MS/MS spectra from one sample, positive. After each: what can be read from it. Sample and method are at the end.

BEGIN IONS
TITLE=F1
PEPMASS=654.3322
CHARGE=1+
637.3058 999 C33H51O8P2+ loss of NH3
337.0241 292
638.3085 289
310.2831 223
147.1172 198 C11H15+
393.0872 184 C15H23O8P2+
581.2457 164 C29H43O8P2+ loss of C4H11N
57.0708 130 C4H9+
309.2777 109
83.0499 109 C5H7O+
525.1788 101 C25H35O8P2+
91.9290 60
END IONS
[M+NH4]+ of C33H50O8P2; best candidate, uncertain: CC(C)(C)c1ccc(OP2(=O)OCC3(CO2)COP(=O)(Oc2ccc(C(C)(C)C)cc2C(C)(C)C)OC3)c(C(C)(C)C)c1. Confidence 0.61. Retention time: 5.3 min.
Ranked candidates for C33H50O8P2 [M+NH4]+: CC(C)(C)c1ccc(OP2(=O)OCC3(CO2)COP(=O)(Oc2ccc(C(C)(C)C)cc2C(C)(C)C)OC3)c(C(C)(C)C)c1, p=61%; not listed, p=39%

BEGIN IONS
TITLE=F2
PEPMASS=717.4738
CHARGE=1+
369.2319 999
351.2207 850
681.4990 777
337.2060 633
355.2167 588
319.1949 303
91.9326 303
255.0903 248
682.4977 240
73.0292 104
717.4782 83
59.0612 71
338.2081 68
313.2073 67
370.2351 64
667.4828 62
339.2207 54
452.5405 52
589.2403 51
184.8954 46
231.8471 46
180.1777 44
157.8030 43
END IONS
Neutral losses: HCl to 681.4990. Fragments with one fitting formula: 73.0292 C3H5O2+, 59.0612 C2H7N2+. Formula: undetermined. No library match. Retention time: 5.3 min.

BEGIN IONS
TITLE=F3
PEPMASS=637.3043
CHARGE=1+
637.3074 999 precursor
337.0235 228
57.0708 168 C4H9+
147.1173 90 C11H15+
393.0866 87 C15H23O8P2+
83.0499 75 C5H7O+
449.1501 55 C19H31O8P2+
59.0612 52
296.0092 52
91.9278 51
184.0731 51 C9H12O4+•
571.0847 48
523.7961 45
183.9651 39
END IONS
Tentative composition C33H51O8P2+. Confidence 0.51. Retention time: 5.4 min.
Ranked candidates for C33H50O8P2 [M+H]+: CC(C)(C)c1ccc(OP2(=O)OCC3(CO2)COP(=O)(Oc2ccc(C(C)(C)C)cc2C(C)(C)C)OC3)c(C(C)(C)C)c1, p=43%; not listed, p=57%

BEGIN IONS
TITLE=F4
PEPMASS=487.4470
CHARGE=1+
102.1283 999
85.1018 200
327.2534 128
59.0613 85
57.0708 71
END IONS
Candidate ion formulas, none certain: C28H59N2O4+ (65% of fragment height). Under C28H59N2O4+: assigned ions: 102.1283 C6H16N+, 85.1018 C6H13+, 59.0613 C2H7N2+, 57.0708 C4H9+. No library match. Retention time: 5.4 min.

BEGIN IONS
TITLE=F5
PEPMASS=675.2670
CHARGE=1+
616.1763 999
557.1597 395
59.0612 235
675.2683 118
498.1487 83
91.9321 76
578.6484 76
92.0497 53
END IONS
Fragments with one fitting formula: 92.0497 C6H6N+, 59.0612 C2H7N2+. Formula: undetermined. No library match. Retention time: 5.3 min.

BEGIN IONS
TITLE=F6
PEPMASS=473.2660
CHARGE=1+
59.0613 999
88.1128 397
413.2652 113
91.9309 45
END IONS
Fragments with one fitting formula: 88.1128 C5H14N+, 59.0613 C2H7N2+. Candidate ion formulas, none certain: C26H37N2O6+ (87% of fragment height). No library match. Retention time: 5.4 min.

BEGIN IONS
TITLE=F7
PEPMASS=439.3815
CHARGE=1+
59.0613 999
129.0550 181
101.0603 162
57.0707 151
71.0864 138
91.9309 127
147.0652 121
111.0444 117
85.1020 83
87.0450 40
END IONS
Tentative composition C23H52NO6+. What was isolated is the M+1 isotope of that ion. Retention time: 5.5 min.

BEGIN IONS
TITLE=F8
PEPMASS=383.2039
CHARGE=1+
383.2039 999 precursor
103.0760 375 C5H11O2+
81.0706 266 C6H9+
91.9292 136
338.3419 120
95.0866 81 C7H11+
59.0614 75
91.9345 60
175.1344 49 C9H19O3+
296.9747 42
57.0707 41 C4H9+
87.0453 41 C4H7O2+
113.0913 36
83.0865 36 C6H11+
59.0502 36 C3H7O+
157.1024 35 C12H13+
97.1021 35 C7H13+
71.0863 34 C5H11+
236.9677 32
73.9092 28
END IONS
Likely Tributyl citrate, CCCCOC(=O)CC(O)(CC(=O)OCCCC)C(=O)OCCCC (C18H32O7, [M+Na]+). Likely class: Carboxylic acids and derivatives. This ion alone may not settle the call. Confidence 0.74. Retention time: 5.4 min.

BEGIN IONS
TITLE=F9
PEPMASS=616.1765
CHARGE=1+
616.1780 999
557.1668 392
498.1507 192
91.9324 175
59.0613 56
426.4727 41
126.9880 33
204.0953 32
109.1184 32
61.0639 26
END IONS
Fragments with one fitting formula: 61.0639 C3H9O+, 59.0613 C2H7N2+. Formula: undetermined. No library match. Retention time: 5.4 min.

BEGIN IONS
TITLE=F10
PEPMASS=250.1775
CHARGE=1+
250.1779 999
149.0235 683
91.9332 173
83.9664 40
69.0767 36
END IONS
Ion formula C13H25NNaO2+; adduct and structure open. This ion alone may not settle the call. Retention time: 5.3 min.

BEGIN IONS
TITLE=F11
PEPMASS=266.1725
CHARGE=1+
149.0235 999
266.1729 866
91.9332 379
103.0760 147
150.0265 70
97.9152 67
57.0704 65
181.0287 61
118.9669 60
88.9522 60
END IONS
Ion formula C13H25NNaO3+; adduct and structure open. This ion alone may not settle the call. Much of the strong signal is not assigned to this ion. Retention time: 5.4 min.

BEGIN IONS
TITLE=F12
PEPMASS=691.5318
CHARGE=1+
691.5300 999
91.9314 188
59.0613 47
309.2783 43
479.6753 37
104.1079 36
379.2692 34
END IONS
Fragments with one fitting formula: 104.1079 C5H14NO+, 59.0613 C2H7N2+. Commonly read as 104.1079 (choline), though other structures fit. Formula: undetermined. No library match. Retention time: 5.3 min.

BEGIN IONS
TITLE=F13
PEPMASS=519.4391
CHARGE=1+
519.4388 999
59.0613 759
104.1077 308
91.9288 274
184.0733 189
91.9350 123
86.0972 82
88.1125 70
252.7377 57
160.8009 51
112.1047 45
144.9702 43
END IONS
Fragments with one fitting formula: 104.1077 C5H14NO+, 88.1125 C5H14N+, 86.0972 C5H12N+, 59.0613 C2H7N2+. Commonly read as 104.1077 (choline), though other structures fit. Formula: undetermined. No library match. Retention time: 5.4 min.

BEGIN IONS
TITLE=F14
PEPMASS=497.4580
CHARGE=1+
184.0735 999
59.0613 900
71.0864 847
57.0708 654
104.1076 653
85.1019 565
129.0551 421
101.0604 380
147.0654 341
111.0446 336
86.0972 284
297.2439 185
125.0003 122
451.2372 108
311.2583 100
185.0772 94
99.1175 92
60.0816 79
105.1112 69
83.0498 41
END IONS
Fragments with one fitting formula: 104.1076 C5H14NO+, 99.1175 C7H15+, 86.0972 C5H12N+, 85.1019 C6H13+, 71.0864 C5H11+, 60.0816 C3H10N+, 59.0613 C2H7N2+, 57.0708 C4H9+. Commonly read as 104.1076 (choline), though other structures fit. Formula: undetermined. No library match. Retention time: 5.3 min.

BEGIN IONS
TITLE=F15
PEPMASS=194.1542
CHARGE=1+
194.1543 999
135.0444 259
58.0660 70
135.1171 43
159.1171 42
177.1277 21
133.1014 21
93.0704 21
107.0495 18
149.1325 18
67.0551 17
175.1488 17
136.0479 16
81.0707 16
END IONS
Ion C12H20NO+, likely [M+H]+ of C12H19NO; structure open. Retention time: 5.4 min.

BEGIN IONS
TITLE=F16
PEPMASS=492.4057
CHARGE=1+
102.1283 999
85.1020 163 C6H13+
59.0613 112
END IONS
Tentative composition C30H54NO4+. Confidence 0.81. Retention time: 5.3 min.

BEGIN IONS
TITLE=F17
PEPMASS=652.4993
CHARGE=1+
309.2791 999 C20H37O2+
310.2831 149
89.0605 142
69.0708 84 C5H9+
635.4749 70 C34H67O10+ loss of NH3
59.0613 45
99.0269 44
91.9344 44
652.5037 41 precursor
133.0866 40
END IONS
Tentatively CCCCCCCCC=CCCCCCCCC(=O)OCCOCCOCCOCCOCCOCCOCCOCCO or a related isomer (C34H66O10, [M+NH4]+). Likely class: Fatty Acyls. Confidence 0.57. Retention time: 5.3 min.
Ranked candidates for C34H66O10 [M+NH4]+: CCCCCCCCC=CCCCCCCCC(=O)OCCOCCOCCOCCOCCOCCOCCOCCO, p=57%; not listed, p=43%

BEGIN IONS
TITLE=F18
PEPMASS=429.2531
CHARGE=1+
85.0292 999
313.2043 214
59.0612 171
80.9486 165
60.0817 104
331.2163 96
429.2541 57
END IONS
Fragments with one fitting formula: 85.0292 C4H5O2+, 60.0817 C3H10N+, 59.0612 C2H7N2+. Commonly read as 85.0292 (the acylcarnitine marker), though other structures fit. Candidate ion formulas, none certain: C28H33N2O2+ (71% of fragment height). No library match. Retention time: 5.3 min.

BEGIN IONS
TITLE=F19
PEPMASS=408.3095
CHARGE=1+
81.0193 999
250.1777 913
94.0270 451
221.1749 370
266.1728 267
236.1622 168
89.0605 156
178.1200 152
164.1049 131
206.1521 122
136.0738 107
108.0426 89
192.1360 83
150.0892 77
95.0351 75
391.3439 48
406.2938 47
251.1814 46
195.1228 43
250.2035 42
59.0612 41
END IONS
Fragments with one fitting formula: 95.0351 C3H3N4+, 89.0605 C4H9O2+. Commonly read as 89.0605 (polyethylene glycol unit), though other structures fit. Formula: undetermined. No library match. Retention time: 5.3 min.

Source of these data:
Organism: Homo sapiens
MS platform: Q-Exactive
Preparation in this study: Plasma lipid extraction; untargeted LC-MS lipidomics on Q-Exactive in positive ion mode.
Method: positive mode LC-MS, Q-Exactive
Material: plasma
Clinical group: early-stage lung cancer
Dataset: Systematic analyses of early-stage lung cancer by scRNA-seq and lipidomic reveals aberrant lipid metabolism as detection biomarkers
